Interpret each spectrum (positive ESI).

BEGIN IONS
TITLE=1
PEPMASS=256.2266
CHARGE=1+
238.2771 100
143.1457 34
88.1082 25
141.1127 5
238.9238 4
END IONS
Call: Ion formula probably C15H30NO2+. This scan alone may not settle the call. Some main peaks are unassigned, so the spectrum may be mixed. RT 411 s.

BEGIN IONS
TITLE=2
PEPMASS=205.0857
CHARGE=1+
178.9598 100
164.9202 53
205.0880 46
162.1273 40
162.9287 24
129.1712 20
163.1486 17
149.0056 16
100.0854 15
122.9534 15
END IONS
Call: Reads as inorganic or metal-containing ion. Estimated probability 0.80. RT 415 s.

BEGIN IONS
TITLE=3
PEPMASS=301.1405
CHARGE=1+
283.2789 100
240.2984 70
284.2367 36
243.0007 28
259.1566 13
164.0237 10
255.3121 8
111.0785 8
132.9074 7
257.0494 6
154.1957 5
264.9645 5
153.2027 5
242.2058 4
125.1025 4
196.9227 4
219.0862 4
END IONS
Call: Ion formula probably C16H22NaO4+. This scan alone may not settle the call. Some main peaks are unassigned, so the spectrum may be mixed. RT 421 s.

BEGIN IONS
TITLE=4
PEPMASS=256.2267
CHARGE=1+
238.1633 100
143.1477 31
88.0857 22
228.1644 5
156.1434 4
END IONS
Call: Ion formula probably C15H30NO2+. This scan alone may not settle the call. Some main peaks are unassigned, so the spectrum may be mixed. RT 425 s.

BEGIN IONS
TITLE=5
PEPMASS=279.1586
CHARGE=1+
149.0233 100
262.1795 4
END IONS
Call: Likely formula C16H22O4 ([M+H]+, ion C16H23O4+). Likely class: Benzene and substituted derivatives. Estimated probability 0.98. RT 426 s.
Possible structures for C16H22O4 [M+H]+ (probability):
  Dibutyl phthalate, CCCCOC(=O)c1ccccc1C(=O)OCCCC (30%)
  Diisobutyl phthalate, CC(C)COC(=O)c1ccccc1C(=O)OCC(C)C (11%)
  MEHP, CCCCC(CC)COC(=O)c1ccccc1C(=O)O (7%)
  Octyl hydrogen phthalate, CCCCCCCCOC(=O)c1ccccc1C(=O)O (5%)
  none of these (47%)
Fragment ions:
  149.0233 C8H5O3+

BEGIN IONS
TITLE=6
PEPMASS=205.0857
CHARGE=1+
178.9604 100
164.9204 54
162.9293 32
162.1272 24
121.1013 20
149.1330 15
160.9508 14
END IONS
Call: Reads as inorganic or metal-containing ion. Estimated probability 0.80. RT 427 s.

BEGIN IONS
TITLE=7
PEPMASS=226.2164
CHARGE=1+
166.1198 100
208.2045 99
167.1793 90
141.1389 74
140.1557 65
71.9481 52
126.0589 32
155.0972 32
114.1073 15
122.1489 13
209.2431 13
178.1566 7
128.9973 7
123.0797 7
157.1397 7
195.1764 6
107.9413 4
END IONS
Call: Ion formula probably C14H28NO+. Some main peaks are unassigned, so the spectrum may be mixed. RT 436 s.

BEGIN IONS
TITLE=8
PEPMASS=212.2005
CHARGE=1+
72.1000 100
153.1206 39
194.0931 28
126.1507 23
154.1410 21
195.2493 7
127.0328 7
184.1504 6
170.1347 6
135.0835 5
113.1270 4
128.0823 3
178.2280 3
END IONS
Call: Ion formula probably C13H26NO+. Some main peaks are unassigned, so the spectrum may be mixed. RT 442 s.

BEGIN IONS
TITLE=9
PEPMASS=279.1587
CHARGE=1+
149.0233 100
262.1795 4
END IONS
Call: Likely formula C16H22O4 ([M+H]+, ion C16H23O4+). Likely class: Benzene and substituted derivatives. Estimated probability 0.98. RT 451 s.
Possible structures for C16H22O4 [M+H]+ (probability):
  Dibutyl phthalate, CCCCOC(=O)c1ccccc1C(=O)OCCCC (30%)
  Diisobutyl phthalate, CC(C)COC(=O)c1ccccc1C(=O)OCC(C)C (11%)
  MEHP, CCCCC(CC)COC(=O)c1ccccc1C(=O)O (7%)
  Octyl hydrogen phthalate, CCCCCCCCOC(=O)c1ccccc1C(=O)O (5%)
  none of these (47%)
Fragment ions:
  149.0233 C8H5O3+

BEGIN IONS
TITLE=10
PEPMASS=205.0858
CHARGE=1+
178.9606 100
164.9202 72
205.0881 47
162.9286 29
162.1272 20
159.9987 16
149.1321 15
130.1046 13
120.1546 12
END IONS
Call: Reads as inorganic or metal-containing ion. Estimated probability 0.80. RT 453 s.

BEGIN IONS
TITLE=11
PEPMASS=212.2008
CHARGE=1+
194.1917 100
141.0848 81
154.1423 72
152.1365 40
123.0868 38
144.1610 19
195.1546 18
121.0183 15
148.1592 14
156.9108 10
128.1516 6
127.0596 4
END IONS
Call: Ion formula probably C13H26NO+. Some main peaks are unassigned, so the spectrum may be mixed. RT 455 s.

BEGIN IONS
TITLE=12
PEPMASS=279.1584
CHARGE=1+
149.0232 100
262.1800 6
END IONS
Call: Likely formula C16H22O4 ([M+H]+, ion C16H23O4+). Likely class: Benzene and substituted derivatives. Estimated probability 0.98. RT 464 s.
Possible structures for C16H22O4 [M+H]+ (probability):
  Dibutyl phthalate, CCCCOC(=O)c1ccccc1C(=O)OCCCC (30%)
  Diisobutyl phthalate, CC(C)COC(=O)c1ccccc1C(=O)OCC(C)C (11%)
  MEHP, CCCCC(CC)COC(=O)c1ccccc1C(=O)O (7%)
  Octyl hydrogen phthalate, CCCCCCCCOC(=O)c1ccccc1C(=O)O (5%)
  none of these (47%)
Fragment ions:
  149.0232 C8H5O3+

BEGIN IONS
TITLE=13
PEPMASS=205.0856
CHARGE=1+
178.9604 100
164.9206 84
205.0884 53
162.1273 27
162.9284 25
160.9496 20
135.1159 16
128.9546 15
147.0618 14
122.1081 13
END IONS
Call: Reads as inorganic or metal-containing ion. Estimated probability 0.80. RT 466 s.

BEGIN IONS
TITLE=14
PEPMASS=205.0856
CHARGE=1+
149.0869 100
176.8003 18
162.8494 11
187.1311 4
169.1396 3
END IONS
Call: Ion formula probably C12H13O3+. This scan alone may not settle the call. Some main peaks are unassigned, so the spectrum may be mixed. RT 467 s.

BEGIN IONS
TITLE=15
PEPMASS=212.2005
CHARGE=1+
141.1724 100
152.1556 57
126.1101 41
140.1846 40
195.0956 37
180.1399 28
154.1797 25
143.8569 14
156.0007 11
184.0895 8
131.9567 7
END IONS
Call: Ion formula probably C13H26NO+. Some main peaks are unassigned, so the spectrum may be mixed. RT 468 s.

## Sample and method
Acquired on: LTQ Velos ETD
Study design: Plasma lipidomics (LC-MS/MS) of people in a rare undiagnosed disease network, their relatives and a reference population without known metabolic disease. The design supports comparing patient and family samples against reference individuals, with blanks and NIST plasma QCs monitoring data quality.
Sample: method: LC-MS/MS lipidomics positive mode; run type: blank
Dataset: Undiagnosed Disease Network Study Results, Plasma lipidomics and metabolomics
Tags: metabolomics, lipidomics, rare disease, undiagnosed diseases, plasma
